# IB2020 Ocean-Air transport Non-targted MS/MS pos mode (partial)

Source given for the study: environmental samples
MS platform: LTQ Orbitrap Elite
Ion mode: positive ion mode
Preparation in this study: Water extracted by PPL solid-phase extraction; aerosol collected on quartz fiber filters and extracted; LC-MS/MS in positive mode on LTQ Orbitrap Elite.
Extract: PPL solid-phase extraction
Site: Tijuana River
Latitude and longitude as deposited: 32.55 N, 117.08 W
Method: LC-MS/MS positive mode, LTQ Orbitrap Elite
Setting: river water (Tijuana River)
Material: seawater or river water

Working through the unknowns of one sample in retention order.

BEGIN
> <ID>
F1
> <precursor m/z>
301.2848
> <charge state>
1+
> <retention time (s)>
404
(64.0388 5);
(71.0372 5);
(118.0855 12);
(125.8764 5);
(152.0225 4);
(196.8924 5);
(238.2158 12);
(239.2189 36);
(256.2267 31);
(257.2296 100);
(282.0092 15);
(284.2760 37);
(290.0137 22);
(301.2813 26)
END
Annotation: Composition C17H37N2O2+; not identified further. This scan alone may not settle the call.

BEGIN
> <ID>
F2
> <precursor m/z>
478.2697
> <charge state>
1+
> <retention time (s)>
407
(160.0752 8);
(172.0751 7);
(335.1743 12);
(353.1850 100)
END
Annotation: Likely formula C28H35N3O4 ([M+H]+, ion C28H36N3O4+). Confidence 0.82.
Annotated peaks: 160.0752 = C10H10NO+; 172.0751 = C11H10NO+; 335.1743 = C21H23N2O2+; 353.1850 = C21H25N2O3+

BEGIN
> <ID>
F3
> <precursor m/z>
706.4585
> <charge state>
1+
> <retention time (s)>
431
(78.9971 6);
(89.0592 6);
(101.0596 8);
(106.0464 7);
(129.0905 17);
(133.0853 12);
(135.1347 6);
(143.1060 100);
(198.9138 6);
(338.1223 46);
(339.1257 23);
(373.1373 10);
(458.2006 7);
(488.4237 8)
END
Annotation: Small ions: 143.1060 C8H15O2+, 133.0853 C6H13O3+, 129.0905 C7H13O2+, 101.0596 C5H9O2+, 89.0592 C4H9O2+.

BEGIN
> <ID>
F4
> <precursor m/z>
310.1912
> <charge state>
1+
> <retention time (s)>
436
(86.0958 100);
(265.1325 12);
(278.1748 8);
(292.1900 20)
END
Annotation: Mass differences fit C2H7N to 265.1325. Ranked ion formulas (unconfirmed): C19H24N3O+ (60% of fragment height). The first would be C19H23N3O as [M+H]+. Under C19H24N3O+: main product ions: 265.1325 C17H17N2O+, 86.0958 C5H12N+.

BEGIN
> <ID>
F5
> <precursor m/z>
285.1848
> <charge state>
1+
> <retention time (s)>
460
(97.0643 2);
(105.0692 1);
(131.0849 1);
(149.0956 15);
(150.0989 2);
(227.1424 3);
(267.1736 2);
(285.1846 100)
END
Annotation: Tentatively CC12CCC3C(=CC=C4CC(=O)CCC43C)C1CCC2=O (C19H24O2, [M+H]+). Confidence 0.61.
Chance of each structure: 0.61 CC12CCC3C(=CC=C4CC(=O)CCC43C)C1CCC2=O as [M+H]+; 0.06 6beta-hydroxyandrost-4-ene-3,17-dione, CC12CCC3C(CC(O)C4=CC(=O)CCC43C)C1CCC2=O as [M+H-H2O]+; 0.33 other
Annotated peaks: 97.0643 = C6H9O+; 105.0692 = C8H9+; 131.0849 = C10H11+; 149.0956 = C10H13O+; 227.1424 = C16H19O+ (loss of C3H6O); 267.1736 = C19H23O+ (loss of H2O); 285.1846 = precursor

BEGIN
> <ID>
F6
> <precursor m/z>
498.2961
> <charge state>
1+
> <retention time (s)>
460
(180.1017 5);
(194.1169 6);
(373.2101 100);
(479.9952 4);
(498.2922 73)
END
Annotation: Ion formula probably C28H40N3O5+. Confidence 0.57.
Annotated peaks: 180.1017 = C10H14NO2+; 194.1169 = C11H16NO2+; 373.2101 = C21H29N2O4+; 498.2922 = precursor

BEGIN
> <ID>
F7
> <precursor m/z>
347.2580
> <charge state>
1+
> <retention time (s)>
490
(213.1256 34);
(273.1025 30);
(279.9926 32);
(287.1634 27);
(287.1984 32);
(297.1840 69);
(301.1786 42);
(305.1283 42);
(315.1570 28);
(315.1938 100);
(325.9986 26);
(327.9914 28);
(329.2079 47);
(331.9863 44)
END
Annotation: Ion formula probably C22H35O3+.

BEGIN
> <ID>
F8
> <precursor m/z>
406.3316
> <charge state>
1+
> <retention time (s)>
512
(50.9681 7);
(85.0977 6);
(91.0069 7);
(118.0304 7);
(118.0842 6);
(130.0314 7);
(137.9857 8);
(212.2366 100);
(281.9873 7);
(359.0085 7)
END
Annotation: Likely formula C25H43NO3 ([M+H]+, ion C25H44NO3+). Confidence 0.77.
Annotated peaks: 212.2366 = C14H30N+

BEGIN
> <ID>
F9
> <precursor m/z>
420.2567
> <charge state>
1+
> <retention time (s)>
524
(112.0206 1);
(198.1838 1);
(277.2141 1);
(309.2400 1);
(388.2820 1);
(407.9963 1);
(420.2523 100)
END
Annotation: Ion formula probably C24H38NO3S+. Confidence 0.66.
Annotated peaks: 112.0206 = C5H6NS+; 198.1838 = C12H24NO+; 277.2141 = C18H29O2+; 388.2820 = C24H38NO3+ (loss of S); 420.2523 = precursor

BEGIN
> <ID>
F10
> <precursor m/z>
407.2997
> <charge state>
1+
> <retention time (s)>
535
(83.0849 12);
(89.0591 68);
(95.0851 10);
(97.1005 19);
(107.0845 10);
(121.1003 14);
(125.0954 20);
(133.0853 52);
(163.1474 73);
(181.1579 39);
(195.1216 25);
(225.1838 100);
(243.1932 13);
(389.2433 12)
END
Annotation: Small ions: 163.1474 C12H19+, 133.0853 C6H13O3+, 125.0954 C8H13O+, 121.1003 C9H13+, 107.0845 C8H11+, 97.1005 C7H13+, 95.0851 C7H11+, 89.0591 C4H9O2+, 83.0849 C6H11+. Ranked ion formulas (unconfirmed): C21H43O7+ (81% of fragment height).

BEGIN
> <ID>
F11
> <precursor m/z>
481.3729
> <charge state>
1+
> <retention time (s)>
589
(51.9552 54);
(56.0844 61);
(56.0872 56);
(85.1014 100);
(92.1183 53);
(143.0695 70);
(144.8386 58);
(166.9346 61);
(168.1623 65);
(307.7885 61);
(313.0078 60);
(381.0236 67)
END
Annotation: Ion formula probably C25H53O8+. This ion alone may not settle the call.

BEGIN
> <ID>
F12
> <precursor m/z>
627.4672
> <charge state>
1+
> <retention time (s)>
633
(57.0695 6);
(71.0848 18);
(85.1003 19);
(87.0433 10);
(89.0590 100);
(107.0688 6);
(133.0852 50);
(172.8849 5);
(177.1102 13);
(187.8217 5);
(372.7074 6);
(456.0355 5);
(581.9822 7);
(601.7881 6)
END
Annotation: Ion formula probably C32H67O11+. This ion alone may not settle the call. Confidence 0.88.
Annotated peaks: 57.0695 = C4H9+; 71.0848 = C5H11+; 85.1003 = C6H13+; 87.0433 = C4H7O2+; 89.0590 = C4H9O2+; 107.0688 = C4H11O3+; 133.0852 = C6H13O3+

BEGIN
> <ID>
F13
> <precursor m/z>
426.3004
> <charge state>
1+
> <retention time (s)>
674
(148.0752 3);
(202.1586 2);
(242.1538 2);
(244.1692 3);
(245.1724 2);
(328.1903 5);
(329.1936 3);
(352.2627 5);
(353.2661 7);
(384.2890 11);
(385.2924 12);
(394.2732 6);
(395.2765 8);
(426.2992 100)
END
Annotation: Likely formula C27H39NO3 ([M+H]+, ion C27H40NO3+).

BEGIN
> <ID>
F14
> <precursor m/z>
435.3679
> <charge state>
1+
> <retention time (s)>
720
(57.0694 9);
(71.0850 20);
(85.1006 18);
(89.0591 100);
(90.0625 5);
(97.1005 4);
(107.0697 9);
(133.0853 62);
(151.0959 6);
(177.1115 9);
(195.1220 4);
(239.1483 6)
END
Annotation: [M+H]+ of C24H50O6; a weak lead is CCCCCCCCCCCCCCOCCOCCOCCOCCOCCO or something close to it. Confidence 0.54.
Chance of each structure for C24H50O6 [M+H]+: 0.54 CCCCCCCCCCCCCCOCCOCCOCCOCCOCCO; 0.46 other
Annotated peaks: 57.0694 = C4H9+; 71.0850 = C5H11+; 85.1006 = C6H13+; 97.1005 = C7H13+; 107.0697 = C4H11O3+; 151.0959 = C6H15O4+; 195.1220 = C8H19O5+; 239.1483 = C10H23O6+

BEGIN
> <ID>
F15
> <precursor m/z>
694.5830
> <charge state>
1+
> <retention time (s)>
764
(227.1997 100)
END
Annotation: Ranked ion formulas (unconfirmed): C38H80NO9+ (84% of fragment height).

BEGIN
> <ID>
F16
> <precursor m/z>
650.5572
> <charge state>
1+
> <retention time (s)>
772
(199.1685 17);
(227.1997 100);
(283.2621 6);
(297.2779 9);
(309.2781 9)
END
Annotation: Ranked ion formulas (unconfirmed): C36H76NO8+ (79% of fragment height).

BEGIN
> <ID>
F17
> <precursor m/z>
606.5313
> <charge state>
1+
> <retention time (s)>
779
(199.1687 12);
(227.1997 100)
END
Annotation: Ranked ion formulas (unconfirmed): C34H72NO7+ (72% of fragment height).

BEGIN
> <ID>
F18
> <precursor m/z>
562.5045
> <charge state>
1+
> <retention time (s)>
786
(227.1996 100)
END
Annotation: Likely 2-[2-[2-(2-dodecoxyethoxy)ethoxy]ethoxy]ethyl dodecanoate, CCCCCCCCCCCCOCCOCCOCCOCCOC(=O)CCCCCCCCCCC or a close isomer (C32H64O6, [M+NH4]+). Confidence 0.78.
Chance of each structure for C32H64O6 [M+NH4]+: 0.78 2-[2-[2-(2-dodecoxyethoxy)ethoxy]ethoxy]ethyl dodecanoate, CCCCCCCCCCCCOCCOCCOCCOCCOC(=O)CCCCCCCCCCC; 0.22 other
Annotated peaks: 227.1996 = C14H27O2+
